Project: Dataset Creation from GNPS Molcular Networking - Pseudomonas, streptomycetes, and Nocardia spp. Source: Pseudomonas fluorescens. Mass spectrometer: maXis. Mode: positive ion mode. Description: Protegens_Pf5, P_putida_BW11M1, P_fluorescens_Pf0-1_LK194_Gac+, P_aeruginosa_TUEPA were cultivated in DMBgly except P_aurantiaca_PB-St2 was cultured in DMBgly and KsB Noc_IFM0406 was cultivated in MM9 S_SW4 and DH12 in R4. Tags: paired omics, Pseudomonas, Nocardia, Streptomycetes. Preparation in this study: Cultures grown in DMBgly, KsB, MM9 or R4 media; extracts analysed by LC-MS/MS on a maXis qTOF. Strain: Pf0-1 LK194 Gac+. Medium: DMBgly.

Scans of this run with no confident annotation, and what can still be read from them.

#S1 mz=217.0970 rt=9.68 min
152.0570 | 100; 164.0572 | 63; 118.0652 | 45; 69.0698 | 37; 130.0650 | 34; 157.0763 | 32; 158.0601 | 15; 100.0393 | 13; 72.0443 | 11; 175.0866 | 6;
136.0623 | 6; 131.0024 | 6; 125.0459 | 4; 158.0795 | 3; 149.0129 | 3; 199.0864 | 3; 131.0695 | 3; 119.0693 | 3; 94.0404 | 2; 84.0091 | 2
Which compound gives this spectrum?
Ion formula C12H13N2O2+; adduct and structure open.
Peak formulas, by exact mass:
  175.0866 C10H11N2O+ loss of C2H2O
  158.0601 C10H8NO+ loss of C2H5NO
  157.0763 C10H9N2+ loss of C2H4O2
  130.0650 C9H8N+ loss of C3H5NO2
  118.0652 C8H8N+ loss of C4H5NO2
  100.0393 C4H6NO2+ loss of C8H7N
  72.0443 C3H6NO+ loss of C9H7NO
  69.0698 C5H9+ loss of C7H4N2O2

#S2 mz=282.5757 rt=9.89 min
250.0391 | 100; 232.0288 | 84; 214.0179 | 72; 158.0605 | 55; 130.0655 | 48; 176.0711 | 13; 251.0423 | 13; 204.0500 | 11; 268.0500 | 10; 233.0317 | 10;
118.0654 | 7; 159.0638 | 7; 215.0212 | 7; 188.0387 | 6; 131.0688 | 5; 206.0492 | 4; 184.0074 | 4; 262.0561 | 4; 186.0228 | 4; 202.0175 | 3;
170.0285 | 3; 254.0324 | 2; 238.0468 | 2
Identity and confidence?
No confident formula. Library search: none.

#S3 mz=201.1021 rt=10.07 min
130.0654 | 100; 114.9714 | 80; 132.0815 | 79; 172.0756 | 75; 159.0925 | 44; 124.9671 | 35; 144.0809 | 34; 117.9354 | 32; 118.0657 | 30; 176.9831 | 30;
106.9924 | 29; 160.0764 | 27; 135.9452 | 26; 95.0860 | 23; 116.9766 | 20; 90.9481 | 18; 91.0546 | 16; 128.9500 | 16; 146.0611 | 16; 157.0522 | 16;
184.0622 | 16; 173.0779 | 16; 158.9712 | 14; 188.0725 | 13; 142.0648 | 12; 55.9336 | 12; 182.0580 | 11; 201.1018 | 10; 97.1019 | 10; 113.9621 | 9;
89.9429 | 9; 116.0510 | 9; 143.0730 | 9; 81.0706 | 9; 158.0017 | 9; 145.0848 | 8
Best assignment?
C12H13N2O+; most likely C12H12N2O as [M+H]+. No structure assigned.
Peak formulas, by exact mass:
  201.1018 C12H13N2O+ precursor
  172.0756 C11H10NO+ loss of CH3N
  160.0764 C10H10NO+ loss of C2H3N
  159.0925 C10H11N2+ loss of C2H2O
  157.0522 C10H7NO+•
  146.0611 C9H8NO+ loss of C3H5N
  144.0809 C10H10N+ loss of C2H3NO
  142.0648 C10H8N+ loss of C2H5NO
  132.0815 C9H10N+ loss of C3H3NO
  130.0654 C9H8N+ loss of C3H5NO
  118.0657 C8H8N+ loss of C4H5NO
  91.0546 C7H7+ loss of C5H6N2O
  81.0706 C6H9+ loss of C6H4N2O

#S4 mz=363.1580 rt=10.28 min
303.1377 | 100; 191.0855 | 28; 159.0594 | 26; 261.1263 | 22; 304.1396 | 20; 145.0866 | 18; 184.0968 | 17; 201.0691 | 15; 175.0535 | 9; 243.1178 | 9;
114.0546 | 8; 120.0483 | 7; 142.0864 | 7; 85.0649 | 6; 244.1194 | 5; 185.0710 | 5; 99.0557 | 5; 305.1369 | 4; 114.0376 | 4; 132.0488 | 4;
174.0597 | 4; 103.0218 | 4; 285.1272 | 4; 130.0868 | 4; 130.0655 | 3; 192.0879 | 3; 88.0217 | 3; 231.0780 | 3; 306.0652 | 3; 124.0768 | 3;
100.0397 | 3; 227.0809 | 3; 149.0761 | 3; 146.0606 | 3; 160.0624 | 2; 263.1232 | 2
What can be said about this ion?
Neutral losses: C2H4O2 to 303.1377. Ranked ion formulas (unconfirmed): C15H27N2O6S+ 0.74. Top candidate: [M+H]+ of C15H26N2O6S. If C15H27N2O6S+: fragment formulas: 303.1377 C13H23N2O4S+, 261.1263 C11H21N2O3S+, 244.1194 C11H18NO5+, 243.1178 C11H19N2O2S+, 201.0691 C8H13N2O2S+, 185.0710 C11H9N2O+, 184.0968 C9H14NO3+, 175.0535 C6H11N2O2S+, 159.0594 C6H11N2OS+, 145.0866 C7H13O3+, 142.0864 C7H12NO2+, 132.0488 C5H10NOS+, 120.0483 C4H10NOS+, 114.0546 C5H8NO2+, 114.0376 C5H8NS+, 103.0218 C4H7OS+, 99.0557 C4H7N2O+, 85.0649 C5H9O+. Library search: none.

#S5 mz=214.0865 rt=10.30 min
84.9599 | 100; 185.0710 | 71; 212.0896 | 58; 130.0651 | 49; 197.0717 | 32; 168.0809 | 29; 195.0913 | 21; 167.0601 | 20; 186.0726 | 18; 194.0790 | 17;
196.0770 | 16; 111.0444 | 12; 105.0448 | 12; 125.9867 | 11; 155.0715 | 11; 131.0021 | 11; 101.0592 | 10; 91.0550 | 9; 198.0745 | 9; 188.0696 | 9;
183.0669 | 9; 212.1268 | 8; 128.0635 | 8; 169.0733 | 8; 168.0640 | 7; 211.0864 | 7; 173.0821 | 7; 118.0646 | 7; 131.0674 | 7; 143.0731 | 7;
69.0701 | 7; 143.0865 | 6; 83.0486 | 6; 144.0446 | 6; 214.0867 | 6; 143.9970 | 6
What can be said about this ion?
Best ion formula, uncertain: C13H12NO2+. This ion alone may not settle the call. Much of the strong signal is not assigned to this ion.

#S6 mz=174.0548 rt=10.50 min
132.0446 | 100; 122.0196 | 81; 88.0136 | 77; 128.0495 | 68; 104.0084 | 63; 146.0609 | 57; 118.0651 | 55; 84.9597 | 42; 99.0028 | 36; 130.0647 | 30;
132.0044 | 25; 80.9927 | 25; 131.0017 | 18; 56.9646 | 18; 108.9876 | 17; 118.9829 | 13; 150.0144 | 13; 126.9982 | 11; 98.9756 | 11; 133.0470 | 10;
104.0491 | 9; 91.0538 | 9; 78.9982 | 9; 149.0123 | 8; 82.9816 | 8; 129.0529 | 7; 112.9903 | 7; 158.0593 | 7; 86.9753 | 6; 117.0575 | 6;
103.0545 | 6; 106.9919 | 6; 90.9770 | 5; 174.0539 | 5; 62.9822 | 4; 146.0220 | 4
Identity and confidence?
Ion formula C10H8NO2+; adduct and structure open. Much of the strong signal is not assigned to this ion.

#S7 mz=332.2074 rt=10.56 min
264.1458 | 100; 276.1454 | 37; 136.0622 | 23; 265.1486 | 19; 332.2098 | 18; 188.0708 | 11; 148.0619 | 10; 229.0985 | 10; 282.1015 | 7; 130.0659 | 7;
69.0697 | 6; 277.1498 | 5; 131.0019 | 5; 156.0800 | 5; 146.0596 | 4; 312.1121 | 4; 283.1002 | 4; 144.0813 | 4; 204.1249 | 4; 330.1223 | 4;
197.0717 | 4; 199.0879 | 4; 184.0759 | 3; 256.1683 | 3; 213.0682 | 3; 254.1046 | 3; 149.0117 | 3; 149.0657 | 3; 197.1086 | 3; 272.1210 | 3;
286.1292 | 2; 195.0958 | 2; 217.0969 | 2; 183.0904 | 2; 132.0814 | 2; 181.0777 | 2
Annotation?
Best ion formula, uncertain: C17H26N5O2+. Likely class: Imidazopyrimidines.
Peak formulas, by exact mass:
  332.2098 C17H26N5O2+ precursor
  276.1454 C13H18N5O2+ loss of C4H8
  264.1458 C12H18N5O2+ loss of C5H8
  229.0985 C13H13N2O2+ loss of C4H13N3
  188.0708 C11H10NO2+ loss of C6H16N4
  148.0619 C6H6N5+ loss of C11H20O2
  146.0596 C9H8NO+ loss of C8H18N4O
  136.0622 C5H6N5+ loss of C12H20O2
  130.0659 C9H8N+
  69.0697 C5H9+

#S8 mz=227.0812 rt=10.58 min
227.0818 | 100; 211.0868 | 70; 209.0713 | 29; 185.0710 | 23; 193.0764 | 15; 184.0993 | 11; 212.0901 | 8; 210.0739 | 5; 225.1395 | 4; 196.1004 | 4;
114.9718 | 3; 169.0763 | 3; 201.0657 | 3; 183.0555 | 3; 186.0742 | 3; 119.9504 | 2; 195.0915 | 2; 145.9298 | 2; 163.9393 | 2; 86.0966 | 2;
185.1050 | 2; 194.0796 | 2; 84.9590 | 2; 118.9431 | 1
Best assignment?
C13H11N2O2+; most likely C13H10N2O2 as [M+H]+. No structure assigned.

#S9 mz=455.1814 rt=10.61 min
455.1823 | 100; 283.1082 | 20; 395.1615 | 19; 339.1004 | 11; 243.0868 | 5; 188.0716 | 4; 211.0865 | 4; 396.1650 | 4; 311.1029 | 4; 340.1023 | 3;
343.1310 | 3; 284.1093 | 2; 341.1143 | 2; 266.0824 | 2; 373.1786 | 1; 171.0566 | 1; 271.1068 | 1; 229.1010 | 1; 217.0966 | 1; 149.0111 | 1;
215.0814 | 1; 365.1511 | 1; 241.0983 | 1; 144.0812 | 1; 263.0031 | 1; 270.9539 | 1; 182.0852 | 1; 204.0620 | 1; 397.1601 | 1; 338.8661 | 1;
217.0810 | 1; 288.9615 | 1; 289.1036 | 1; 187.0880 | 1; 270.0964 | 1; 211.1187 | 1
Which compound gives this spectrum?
Neutral losses: C2H4O2 to 395.1615. Small ions: 144.0812 C10H10N+. No confident formula. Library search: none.

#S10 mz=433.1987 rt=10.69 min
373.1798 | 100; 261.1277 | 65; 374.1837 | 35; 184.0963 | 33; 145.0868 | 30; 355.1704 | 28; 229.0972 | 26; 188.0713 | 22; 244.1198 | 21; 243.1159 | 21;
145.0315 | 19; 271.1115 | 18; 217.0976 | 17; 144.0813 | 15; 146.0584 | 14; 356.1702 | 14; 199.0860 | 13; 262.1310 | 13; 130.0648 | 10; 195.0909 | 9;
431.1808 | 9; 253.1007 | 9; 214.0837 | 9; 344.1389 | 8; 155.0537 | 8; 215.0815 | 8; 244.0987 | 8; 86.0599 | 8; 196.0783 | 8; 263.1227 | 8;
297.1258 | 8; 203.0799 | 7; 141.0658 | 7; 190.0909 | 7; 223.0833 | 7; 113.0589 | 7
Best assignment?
Neutral losses: C2H4O2 to 373.1798. Small ions: 145.0868 C7H13O3+, 144.0813 C10H10N+, 141.0658 C6H9N2O2+, 130.0648 C9H8N+, 86.0599 C4H8NO+. No confident formula. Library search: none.

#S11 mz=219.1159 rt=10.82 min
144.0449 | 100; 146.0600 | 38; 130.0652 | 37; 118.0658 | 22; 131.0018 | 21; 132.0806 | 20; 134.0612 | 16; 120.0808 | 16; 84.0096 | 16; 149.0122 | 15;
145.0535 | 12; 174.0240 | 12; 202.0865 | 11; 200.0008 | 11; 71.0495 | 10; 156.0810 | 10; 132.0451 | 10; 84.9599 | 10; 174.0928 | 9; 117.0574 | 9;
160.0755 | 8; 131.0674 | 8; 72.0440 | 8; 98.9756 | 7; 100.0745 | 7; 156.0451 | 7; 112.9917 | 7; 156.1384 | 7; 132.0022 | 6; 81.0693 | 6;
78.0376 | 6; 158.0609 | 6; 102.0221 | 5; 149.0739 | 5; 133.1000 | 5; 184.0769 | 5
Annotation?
Best ion formula, uncertain: C9H19N2O2S+. This spectrum alone may not be enough to confirm it. Much of the strong signal is not assigned to this ion.

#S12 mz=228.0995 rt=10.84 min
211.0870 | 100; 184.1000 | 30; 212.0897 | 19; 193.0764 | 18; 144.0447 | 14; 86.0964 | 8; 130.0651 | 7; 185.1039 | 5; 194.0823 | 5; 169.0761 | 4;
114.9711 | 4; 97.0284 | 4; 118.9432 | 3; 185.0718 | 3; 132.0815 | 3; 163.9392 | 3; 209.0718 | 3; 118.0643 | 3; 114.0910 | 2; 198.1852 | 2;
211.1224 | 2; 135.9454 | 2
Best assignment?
Small ions: 130.0651 C9H8N+, 86.0964 C5H12N+. No confident formula. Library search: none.

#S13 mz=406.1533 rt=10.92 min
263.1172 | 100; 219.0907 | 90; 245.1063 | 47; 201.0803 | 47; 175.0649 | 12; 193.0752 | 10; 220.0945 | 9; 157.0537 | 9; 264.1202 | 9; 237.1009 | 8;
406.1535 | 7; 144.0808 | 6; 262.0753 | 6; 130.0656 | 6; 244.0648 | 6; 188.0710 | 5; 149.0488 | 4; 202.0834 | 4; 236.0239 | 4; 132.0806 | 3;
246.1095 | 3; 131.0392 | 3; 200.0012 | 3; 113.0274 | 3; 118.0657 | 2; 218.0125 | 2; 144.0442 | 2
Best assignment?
Small ions: 144.0808 C10H10N+, 130.0656 C9H8N+. No confident formula. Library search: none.

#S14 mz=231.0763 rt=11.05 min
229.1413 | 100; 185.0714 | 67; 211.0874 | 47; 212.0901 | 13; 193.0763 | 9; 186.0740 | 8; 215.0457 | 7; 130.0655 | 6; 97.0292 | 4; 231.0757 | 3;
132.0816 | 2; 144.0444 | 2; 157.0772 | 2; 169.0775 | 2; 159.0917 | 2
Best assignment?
Best ion formula, uncertain: C12H11N2O3+. Much of the strong signal is not assigned to this ion.

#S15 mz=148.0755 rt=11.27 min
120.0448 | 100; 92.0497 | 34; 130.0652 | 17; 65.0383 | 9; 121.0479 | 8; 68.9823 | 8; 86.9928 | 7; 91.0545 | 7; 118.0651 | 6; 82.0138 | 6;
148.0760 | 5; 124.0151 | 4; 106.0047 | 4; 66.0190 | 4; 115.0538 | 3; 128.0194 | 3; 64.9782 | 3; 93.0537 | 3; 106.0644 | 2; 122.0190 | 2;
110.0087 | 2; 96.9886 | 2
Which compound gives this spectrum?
C9H10NO+; most likely C9H9NO as [M+H]+. No structure assigned.
Peak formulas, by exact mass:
  148.0760 C9H10NO+ precursor
  130.0652 C9H8N+ loss of H2O
  120.0448 C7H6NO+ loss of C2H4
  118.0651 C8H8N+ loss of CH2O
  92.0497 C6H6N+ loss of C3H4O
  91.0545 C7H7+ loss of C2H3NO
  65.0383 C5H5+ loss of C4H5NO

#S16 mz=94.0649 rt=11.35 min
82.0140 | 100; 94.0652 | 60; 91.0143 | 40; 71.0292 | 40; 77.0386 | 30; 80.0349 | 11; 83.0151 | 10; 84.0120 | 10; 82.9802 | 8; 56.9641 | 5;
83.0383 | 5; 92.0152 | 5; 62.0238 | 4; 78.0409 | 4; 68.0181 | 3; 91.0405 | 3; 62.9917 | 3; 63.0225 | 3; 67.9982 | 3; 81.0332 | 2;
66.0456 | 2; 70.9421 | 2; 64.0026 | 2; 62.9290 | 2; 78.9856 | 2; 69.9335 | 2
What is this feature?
Ion formula C6H8N+; adduct and structure open. Much of the strong signal is not assigned to this ion.
